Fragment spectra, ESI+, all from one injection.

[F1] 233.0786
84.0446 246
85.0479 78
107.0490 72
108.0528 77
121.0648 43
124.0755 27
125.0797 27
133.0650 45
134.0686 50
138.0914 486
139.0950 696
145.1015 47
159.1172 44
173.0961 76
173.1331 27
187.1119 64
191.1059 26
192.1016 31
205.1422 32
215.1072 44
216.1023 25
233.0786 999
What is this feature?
Best ion formula, uncertain: C11H14NaO4+. A better scan would help confirm this. It comes off at 5.8 min.

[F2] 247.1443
91.0543 587 C7H7+
97.0761 158 C5H9N2+
102.0915 116 C5H12NO+
118.0652 631 C8H8N+
124.0870 96
129.0697 122 C10H9+
134.0963 154 C9H12N+
137.0709 169 C7H9N2O+
146.0963 140 C10H12N+
160.1125 101 C11H14N+
170.0962 201 C12H12N+
172.1123 290 C12H14N+
175.0870 131 C10H11N2O+
187.1238 632 C12H15N2+
189.1026 999 C11H13N2O+
202.1228 336 C13H16NO+
215.0822 249
215.1180 403 C13H15N2O+
219.1497 339 C13H19N2O+
229.0983 526
230.1181 371 C14H16NO2+
247.1439 594 C14H19N2O2+ precursor
Annotation?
Best ion formula, uncertain: C14H19N2O2+. A better scan would help confirm this. Estimated probability 0.74. It comes off at 5.7 min.

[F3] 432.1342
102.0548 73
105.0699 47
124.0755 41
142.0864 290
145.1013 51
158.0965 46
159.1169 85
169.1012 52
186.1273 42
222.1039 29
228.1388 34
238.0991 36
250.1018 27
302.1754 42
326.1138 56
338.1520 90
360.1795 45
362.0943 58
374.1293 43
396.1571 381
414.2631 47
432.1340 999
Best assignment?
Mass differences fit HCl to 396.1571. Fragments with one fitting formula: 169.1012 C13H13+, 159.1169 C12H15+, 158.0965 C11H12N+, 145.1013 C11H13+, 142.0864 C7H12NO2+, 124.0755 C7H10NO+, 105.0699 C8H9+, 102.0548 C4H8NO2+. Formula candidates: C24H24ClNNaO3+ (87% of fragment height). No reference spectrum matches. It comes off at 6.2 min.

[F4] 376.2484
93.0699 32 C7H9+
95.0857 35 C7H11+
98.0967 45 C6H12N+
107.0856 32 C8H11+
109.1010 35 C8H13+
131.0857 29 C10H11+
135.0807 65 C9H11O+
150.0662 26
159.0810 27 C11H11O+
160.1125 51 C11H14N+
188.1438 37 C13H18N+
209.1167 27 C12H17O3+
290.1524 75 C17H22O4+•
300.2319 46 C20H30NO+
316.2280 46 C20H30NO2+
330.2420 35 C21H32NO2+
334.2372 113 C20H32NO3+
335.1482 72
358.1671 36
358.2389 47 C22H32NO3+
359.1498 34
376.2487 999 C22H34NO4+ precursor
What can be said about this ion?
Ion C22H34NO4+, likely [M+H]+ of C22H33NO4; structure open. Estimated probability 0.75. It comes off at 5.6 min.

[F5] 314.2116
187.1356 24
200.1434 162 C14H18N+
214.1592 62 C15H20N+
215.1671 401 C15H21N+•
270.2219 61 C19H28N+
314.2119 999 C20H28NO2+ precursor
Identity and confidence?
Best ion formula, uncertain: C20H28NO2+. A better scan would help confirm this. Estimated probability 0.81. It comes off at 6.1 min.

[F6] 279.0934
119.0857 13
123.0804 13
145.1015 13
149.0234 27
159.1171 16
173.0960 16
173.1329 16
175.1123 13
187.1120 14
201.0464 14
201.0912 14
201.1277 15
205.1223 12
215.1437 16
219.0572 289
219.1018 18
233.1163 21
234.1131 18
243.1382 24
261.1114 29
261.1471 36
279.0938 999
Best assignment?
Ion formula C18H16OP+; adduct and structure open. A better scan would help confirm this. It comes off at 5.6 min.

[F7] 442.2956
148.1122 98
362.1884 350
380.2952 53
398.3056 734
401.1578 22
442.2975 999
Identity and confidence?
Mass differences fit CO2 to 398.3056. Fragments with one fitting formula: 148.1122 C10H14N+. Formula candidates: C27H40NO4+ (75% of fragment height). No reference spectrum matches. It comes off at 6.2 min.

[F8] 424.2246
91.0540 54 C7H7+
93.0700 44 C7H9+
105.0701 31
125.0598 46 C7H9O2+
126.0550 72 C6H8NO2+
127.0309 53 C7H8Cl+
152.0707 190 C8H10NO2+
166.0871 39
188.1428 33
216.1386 37
234.1491 137 C14H20NO2+
388.2083 75
406.2151 999 C23H33ClNO3+
424.2305 270
What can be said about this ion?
Ion C23H35ClNO4+, likely [M+H]+ of C23H34ClNO4; structure open. Estimated probability 0.90. It comes off at 5.8 min.

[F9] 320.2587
81.0702 29
98.0965 774 C6H12N+
107.0854 33 C8H11+
117.0701 59 C9H9+
131.0493 28
260.0936 25
302.1796 28
320.2586 999 C20H34NO2+ precursor
Which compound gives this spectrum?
Best ion formula, uncertain: C20H34NO2+. Estimated probability 0.83. It comes off at 6.2 min.

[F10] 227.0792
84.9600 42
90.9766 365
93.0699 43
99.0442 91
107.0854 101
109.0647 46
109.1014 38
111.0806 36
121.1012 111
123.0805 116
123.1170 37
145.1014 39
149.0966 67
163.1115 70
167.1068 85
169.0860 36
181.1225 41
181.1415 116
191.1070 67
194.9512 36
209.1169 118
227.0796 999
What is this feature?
Ion formula C11H12N2NaO2+; adduct and structure open. A better scan would help confirm this. It comes off at 5.5 min.

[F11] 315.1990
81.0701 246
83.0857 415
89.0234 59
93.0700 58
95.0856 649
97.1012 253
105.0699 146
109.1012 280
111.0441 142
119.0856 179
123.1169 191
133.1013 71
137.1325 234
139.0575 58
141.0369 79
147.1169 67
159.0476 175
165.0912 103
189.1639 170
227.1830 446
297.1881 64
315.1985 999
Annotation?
Fragments with one fitting formula: 137.1325 C10H17+, 123.1169 C9H15+, 111.0441 C6H7O2+, 109.1012 C8H13+, 105.0699 C8H9+, 97.1012 C7H13+, 95.0856 C7H11+, 93.0700 C7H9+, 89.0234 C3H5O3+, 83.0857 C6H11+, 81.0701 C6H9+. Formula candidates: C17H31O3S+ (100% of fragment height). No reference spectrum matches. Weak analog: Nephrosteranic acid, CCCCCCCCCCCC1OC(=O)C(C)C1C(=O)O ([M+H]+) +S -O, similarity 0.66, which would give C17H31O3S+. It comes off at 5.8 min.

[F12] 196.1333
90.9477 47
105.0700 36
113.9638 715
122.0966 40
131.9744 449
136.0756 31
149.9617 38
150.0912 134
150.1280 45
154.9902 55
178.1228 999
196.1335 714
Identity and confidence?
Ion formula C11H18NO2+; adduct and structure open. It comes off at 6.0 min.

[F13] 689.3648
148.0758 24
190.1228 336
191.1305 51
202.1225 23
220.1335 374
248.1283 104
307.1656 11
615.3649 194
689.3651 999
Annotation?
Mass differences fit C2H2O3 to 615.3649. Formula candidates: C36H53N2O11+ (94% of fragment height). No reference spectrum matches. It comes off at 5.9 min.

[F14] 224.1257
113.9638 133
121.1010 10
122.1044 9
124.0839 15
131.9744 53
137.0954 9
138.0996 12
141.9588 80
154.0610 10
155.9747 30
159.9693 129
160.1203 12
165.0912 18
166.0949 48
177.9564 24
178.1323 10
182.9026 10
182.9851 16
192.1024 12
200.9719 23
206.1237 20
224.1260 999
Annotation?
Likely inorganic or metal-containing ion. Estimated probability 0.80. It comes off at 5.6 min.

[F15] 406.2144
79.0545 14 C6H7+
81.0700 19 C6H9+
91.0543 58 C7H7+
93.0700 17 C7H9+
110.0602 13
126.0550 37 C6H8NO2+
127.0310 44 C7H8Cl+
150.0914 16 C9H12NO+
152.0708 76 C8H10NO2+
166.0864 24 C9H12NO2+
188.1436 13
216.1392 19 C14H18NO+
216.1749 347 C15H22N+
234.1493 28 C14H20NO2+
244.1697 18 C16H22NO+
262.1805 13
308.1778 63 C18H27ClNO+
352.2271 20 C23H30NO2+
370.2387 13
376.2035 17 C22H31ClNO2+
388.2044 112 C23H31ClNO2+
406.2149 999 C23H33ClNO3+ precursor
Best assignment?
Tentatively halichlorine, CC1C=CC(O)C=C(Cl)CCOC(=O)C2=CCC3CCCC4(CCCC14)N3C2 or a related isomer (C23H32ClNO3, [M+H]+). Estimated probability 0.51. It comes off at 5.5 min.
Ranked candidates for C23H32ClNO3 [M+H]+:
- halichlorine, CC1C=CC(O)C=C(Cl)CCOC(=O)C2=CCC3CCCC4(CCCC14)N3C2 (27%)
- something else (73%)

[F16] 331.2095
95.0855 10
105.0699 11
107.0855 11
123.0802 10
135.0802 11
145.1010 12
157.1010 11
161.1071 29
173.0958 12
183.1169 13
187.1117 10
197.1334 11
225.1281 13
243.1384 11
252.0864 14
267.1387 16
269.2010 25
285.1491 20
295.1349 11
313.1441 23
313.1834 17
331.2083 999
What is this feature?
Best ion formula, uncertain: C15H32NaO6+. Another ion of the same compound would help confirm this. It comes off at 5.5 min.

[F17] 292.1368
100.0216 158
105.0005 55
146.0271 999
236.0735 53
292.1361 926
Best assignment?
Formula candidates: C16H22NO2S+ (82% of fragment height). The first would be C16H21NO2S as [M+H]+. Assuming C16H22NO2S+: main product ions: 236.0735 C12H14NO2S+, 146.0271 C5H8NO2S+, 105.0005 C3H5O2S+, 100.0216 C4H6NS+. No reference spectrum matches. It comes off at 6.2 min.

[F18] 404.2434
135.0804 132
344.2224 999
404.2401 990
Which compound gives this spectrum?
Mass differences fit C2H4O2 to 344.2224. Formula candidates: C23H34NO5+ (78% of fragment height). Assuming C23H34NO5+: assigned ions: 344.2224 C21H30NO3+, 135.0804 C9H11O+. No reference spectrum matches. It comes off at 5.7 min.

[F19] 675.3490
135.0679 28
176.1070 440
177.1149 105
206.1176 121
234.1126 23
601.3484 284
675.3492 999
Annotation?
Mass differences fit C2H2O3 to 601.3484. Formula candidates: C35H51N2O11+ (100% of fragment height). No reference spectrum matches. It comes off at 5.7 min.

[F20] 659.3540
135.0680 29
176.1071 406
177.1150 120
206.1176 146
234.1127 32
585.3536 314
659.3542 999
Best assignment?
Mass differences fit C2H2O3 to 585.3536. Formula candidates: C35H51N2O10+ (89% of fragment height). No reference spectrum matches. It comes off at 6.1 min.

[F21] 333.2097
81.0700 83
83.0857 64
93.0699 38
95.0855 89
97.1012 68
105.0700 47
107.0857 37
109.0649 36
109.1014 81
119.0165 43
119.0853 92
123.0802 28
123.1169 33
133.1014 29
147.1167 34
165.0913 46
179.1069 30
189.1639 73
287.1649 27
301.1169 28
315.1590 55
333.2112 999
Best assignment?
Formula candidates: C17H33O4S+ (91% of fragment height). The first would be C17H32O4S as [M+H]+. Assuming C17H33O4S+: main product ions: 189.1639 C14H21+, 179.1069 C11H15O2+, 165.0913 C10H13O2+, 147.1167 C11H15+, 133.1014 C10H13+, 123.1169 C9H15+, 123.0802 C8H11O+, 119.0853 C9H11+, 119.0165 C4H7O2S+, 109.1014 C8H13+, 109.0649 C7H9O+, 107.0857 C8H11+, 105.0700 C8H9+, 97.1012 C7H13+, 95.0855 C7H11+, 93.0699 C7H9+, 83.0857 C6H11+, 81.0700 C6H9+. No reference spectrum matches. It comes off at 6.2 min.

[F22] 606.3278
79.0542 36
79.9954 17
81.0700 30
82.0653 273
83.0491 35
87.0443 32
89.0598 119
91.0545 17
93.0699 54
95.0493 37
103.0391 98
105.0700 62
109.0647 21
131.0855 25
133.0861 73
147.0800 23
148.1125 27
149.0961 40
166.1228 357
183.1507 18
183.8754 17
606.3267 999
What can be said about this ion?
Formula candidates: C32H48NO10+ (92% of fragment height). Assuming C32H48NO10+: main product ions: 166.1228 C10H16NO+, 149.0961 C10H13O+, 147.0800 C10H11O+, 133.0861 C6H13O3+, 131.0855 C10H11+, 109.0647 C7H9O+, 105.0700 C8H9+, 103.0391 C4H7O3+, 95.0493 C6H7O+, 93.0699 C7H9+, 91.0545 C7H7+, 89.0598 C4H9O2+, 87.0443 C4H7O2+, 83.0491 C5H7O+, 81.0700 C6H9+, 79.0542 C6H7+. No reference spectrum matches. It comes off at 5.9 min.

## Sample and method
Source given for the study: environmental samples
Mass spectrometer: Q Exactive
Preparation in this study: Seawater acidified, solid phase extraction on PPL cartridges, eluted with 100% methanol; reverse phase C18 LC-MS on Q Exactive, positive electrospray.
Extract: solid phase extraction (PPL), methanol
Setting: oxycline
Method: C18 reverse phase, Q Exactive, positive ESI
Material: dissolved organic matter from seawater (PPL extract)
Study: Lab ETNP 2017 and 2018
